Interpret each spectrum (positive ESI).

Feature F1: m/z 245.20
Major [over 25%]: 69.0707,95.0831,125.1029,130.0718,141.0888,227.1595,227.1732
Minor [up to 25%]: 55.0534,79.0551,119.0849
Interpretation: Likely inorganic or metal-containing ion. This scan alone may not settle the call. Estimated probability 0.78. Retention 12.0 min.

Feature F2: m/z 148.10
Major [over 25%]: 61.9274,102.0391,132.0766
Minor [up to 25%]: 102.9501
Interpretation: Likely inorganic or metal-containing ion. This scan alone may not settle the call. Estimated probability 0.78. Retention 12.0 min.

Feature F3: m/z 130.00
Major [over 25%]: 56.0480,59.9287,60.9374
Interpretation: Likely inorganic or metal-containing ion. This scan alone may not settle the call. Estimated probability 0.78. Retention 12.0 min.

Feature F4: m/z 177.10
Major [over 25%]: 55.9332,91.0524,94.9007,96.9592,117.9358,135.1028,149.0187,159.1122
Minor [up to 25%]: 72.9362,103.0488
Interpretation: Likely inorganic or metal-containing ion. This scan alone may not settle the call. Estimated probability 0.78. Retention 11.9 min.

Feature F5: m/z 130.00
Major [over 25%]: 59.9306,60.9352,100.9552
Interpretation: Likely inorganic or metal-containing ion. This scan alone may not settle the call. Estimated probability 0.78. Retention 12.0 min.

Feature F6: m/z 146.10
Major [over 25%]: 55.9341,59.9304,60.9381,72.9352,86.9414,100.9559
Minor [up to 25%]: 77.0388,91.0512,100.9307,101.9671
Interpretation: Likely inorganic or metal-containing ion. Estimated probability 0.80. Retention 12.0 min.

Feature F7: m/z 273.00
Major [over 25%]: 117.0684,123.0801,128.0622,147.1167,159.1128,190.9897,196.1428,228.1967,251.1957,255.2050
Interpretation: Likely inorganic or metal-containing ion. This scan alone may not settle the call. Estimated probability 0.78. Retention 12.0 min.

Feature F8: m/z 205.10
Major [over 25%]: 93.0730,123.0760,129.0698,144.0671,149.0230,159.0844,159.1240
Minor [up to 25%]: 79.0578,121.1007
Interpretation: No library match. No confident formula. By mass alone: 159.1240 C6H15N4O+, 129.0698 C10H9+. Retention 12.0 min.

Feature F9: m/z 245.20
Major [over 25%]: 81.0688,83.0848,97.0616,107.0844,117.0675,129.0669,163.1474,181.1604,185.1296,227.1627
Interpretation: Likely inorganic or metal-containing ion. This scan alone may not settle the call. Estimated probability 0.78. Retention 12.0 min.

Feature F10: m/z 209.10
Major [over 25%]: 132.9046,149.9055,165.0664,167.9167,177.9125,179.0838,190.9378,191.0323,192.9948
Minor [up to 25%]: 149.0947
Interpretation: Likely inorganic or metal-containing ion. Estimated probability 0.80. Retention 12.0 min.

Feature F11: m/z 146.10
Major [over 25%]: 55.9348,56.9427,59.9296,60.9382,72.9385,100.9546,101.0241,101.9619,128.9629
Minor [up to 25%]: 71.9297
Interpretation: Likely inorganic or metal-containing ion. Estimated probability 0.80. Retention 11.9 min.

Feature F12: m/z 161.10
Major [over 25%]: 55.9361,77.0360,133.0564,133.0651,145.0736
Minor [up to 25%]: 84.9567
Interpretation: Likely inorganic or metal-containing ion. This scan alone may not settle the call. Estimated probability 0.78. Retention 11.9 min.

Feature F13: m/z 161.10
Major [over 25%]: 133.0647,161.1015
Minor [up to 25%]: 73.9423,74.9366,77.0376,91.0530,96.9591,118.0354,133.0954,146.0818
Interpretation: Likely inorganic or metal-containing ion. This scan alone may not settle the call. Estimated probability 0.78. Retention 12.0 min.

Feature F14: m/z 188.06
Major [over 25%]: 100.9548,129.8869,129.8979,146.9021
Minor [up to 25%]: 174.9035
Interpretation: Likely inorganic or metal-containing ion. This scan alone may not settle the call. Estimated probability 0.78. Retention 12.0 min.

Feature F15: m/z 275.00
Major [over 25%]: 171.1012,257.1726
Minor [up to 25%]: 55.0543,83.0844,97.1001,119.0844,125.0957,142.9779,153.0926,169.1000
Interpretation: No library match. No confident formula. By mass alone: 55.0543 C4H7+. Retention 12.0 min.

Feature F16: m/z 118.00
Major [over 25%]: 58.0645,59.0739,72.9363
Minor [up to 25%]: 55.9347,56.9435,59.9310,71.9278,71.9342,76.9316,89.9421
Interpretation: Likely inorganic or metal-containing ion. Estimated probability 0.80. Retention 11.9 min.

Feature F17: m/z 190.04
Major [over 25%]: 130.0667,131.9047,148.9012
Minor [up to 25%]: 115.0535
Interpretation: Likely inorganic or metal-containing ion. This scan alone may not settle the call. Estimated probability 0.78. Retention 12.0 min.

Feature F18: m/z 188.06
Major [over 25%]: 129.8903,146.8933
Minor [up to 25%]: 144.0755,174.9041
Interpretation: Likely inorganic or metal-containing ion. Estimated probability 0.80. Retention 12.0 min.

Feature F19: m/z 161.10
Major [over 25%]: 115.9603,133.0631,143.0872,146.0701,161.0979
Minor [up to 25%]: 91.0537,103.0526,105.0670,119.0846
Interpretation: Likely inorganic or metal-containing ion. This scan alone may not settle the call. Estimated probability 0.78. Retention 12.0 min.

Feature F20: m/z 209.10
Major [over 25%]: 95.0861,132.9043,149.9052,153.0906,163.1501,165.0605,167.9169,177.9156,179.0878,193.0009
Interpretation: Likely inorganic or metal-containing ion. This scan alone may not settle the call. Estimated probability 0.78. Retention 12.0 min.

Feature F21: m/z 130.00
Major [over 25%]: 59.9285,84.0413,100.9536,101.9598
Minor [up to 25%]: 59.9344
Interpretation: Likely inorganic or metal-containing ion. This scan alone may not settle the call. Estimated probability 0.78. Retention 11.9 min.

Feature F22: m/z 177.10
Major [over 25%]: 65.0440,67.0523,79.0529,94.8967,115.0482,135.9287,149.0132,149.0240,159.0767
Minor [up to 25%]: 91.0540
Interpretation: Likely inorganic or metal-containing ion. This scan alone may not settle the call. Estimated probability 0.78. Retention 12.0 min.

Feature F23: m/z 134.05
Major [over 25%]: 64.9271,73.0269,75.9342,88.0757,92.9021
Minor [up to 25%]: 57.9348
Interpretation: Likely inorganic or metal-containing ion. This scan alone may not settle the call. Estimated probability 0.78. Retention 12.0 min.

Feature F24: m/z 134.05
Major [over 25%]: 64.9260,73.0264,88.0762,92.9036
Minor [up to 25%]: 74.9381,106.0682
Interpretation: Likely inorganic or metal-containing ion. This scan alone may not settle the call. Estimated probability 0.78. Retention 12.0 min.

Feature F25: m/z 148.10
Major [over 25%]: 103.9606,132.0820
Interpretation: Likely inorganic or metal-containing ion. This scan alone may not settle the call. Estimated probability 0.78. Retention 12.0 min.

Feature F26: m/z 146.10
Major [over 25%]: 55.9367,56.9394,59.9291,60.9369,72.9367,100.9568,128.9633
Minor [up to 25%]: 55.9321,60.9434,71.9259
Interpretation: Likely inorganic or metal-containing ion. Estimated probability 0.80. Retention 12.0 min.

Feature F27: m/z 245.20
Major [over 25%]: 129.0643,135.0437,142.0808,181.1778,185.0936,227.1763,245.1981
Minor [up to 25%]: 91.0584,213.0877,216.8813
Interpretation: Likely inorganic or metal-containing ion. This scan alone may not settle the call. Estimated probability 0.78. Retention 12.0 min.

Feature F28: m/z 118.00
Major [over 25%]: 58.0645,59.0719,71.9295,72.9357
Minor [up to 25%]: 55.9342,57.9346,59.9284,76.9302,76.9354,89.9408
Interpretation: Likely inorganic or metal-containing ion. Estimated probability 0.80. Retention 12.0 min.

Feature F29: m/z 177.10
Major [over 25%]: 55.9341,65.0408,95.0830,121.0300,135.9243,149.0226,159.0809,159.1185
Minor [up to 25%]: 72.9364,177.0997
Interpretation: Likely inorganic or metal-containing ion. This scan alone may not settle the call. Estimated probability 0.78. Retention 12.0 min.

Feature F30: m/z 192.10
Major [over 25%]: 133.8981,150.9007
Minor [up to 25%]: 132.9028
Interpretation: Likely inorganic or metal-containing ion. This scan alone may not settle the call. Estimated probability 0.78. Retention 12.0 min.

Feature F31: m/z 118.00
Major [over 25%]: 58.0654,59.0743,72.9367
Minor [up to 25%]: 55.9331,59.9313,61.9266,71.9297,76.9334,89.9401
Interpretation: Likely inorganic or metal-containing ion. Estimated probability 0.80. Retention 12.0 min.

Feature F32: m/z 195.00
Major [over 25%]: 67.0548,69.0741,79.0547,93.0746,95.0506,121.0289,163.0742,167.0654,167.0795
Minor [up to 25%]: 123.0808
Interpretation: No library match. No confident formula. Retention 11.9 min.

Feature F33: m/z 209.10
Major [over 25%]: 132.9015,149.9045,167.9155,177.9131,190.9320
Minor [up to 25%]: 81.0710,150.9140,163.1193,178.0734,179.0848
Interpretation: Likely inorganic or metal-containing ion. Estimated probability 0.80. Retention 11.9 min.

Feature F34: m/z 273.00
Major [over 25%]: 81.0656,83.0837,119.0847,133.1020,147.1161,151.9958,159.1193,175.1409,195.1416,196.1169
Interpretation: Likely inorganic or metal-containing ion. This scan alone may not settle the call. Estimated probability 0.78. Retention 12.0 min.

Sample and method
Organism or sample type: Mus musculus
Instrument: ABI Sciex 5600 TripleTOF
Study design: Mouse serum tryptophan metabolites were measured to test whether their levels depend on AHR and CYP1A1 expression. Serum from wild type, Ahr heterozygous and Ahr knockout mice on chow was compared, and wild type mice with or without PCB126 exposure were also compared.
Sample: treatment: none (chow diet); material: serum; genotype: Ahr heterozygous (Ahr+/-); chromatography: Reversed phase; ACQUITY UPLC BEH C18 (100 x 2.1mm,1.7um)
Study: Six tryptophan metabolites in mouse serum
